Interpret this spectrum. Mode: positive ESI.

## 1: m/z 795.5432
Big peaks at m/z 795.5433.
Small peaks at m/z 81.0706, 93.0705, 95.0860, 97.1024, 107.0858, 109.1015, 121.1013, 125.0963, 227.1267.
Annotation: Ion formula probably C39H80NaO14+. Another ion of the same compound would help confirm this. (p = 0.73). tR 333 s.
Peak formulas, by exact mass: m/z 81.0706 C6H9+; m/z 93.0705 C7H9+; m/z 95.0860 C7H11+; m/z 107.0858 C8H11+; m/z 109.1015 C8H13+; m/z 795.5433 precursor

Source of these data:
Listed for the study as a whole: Homo sapiens, environmental samples
Mass spectrometer: Orbitrap (Q-Exactive)
Study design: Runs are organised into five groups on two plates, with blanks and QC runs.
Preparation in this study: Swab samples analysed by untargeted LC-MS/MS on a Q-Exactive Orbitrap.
Material: swab
Accession: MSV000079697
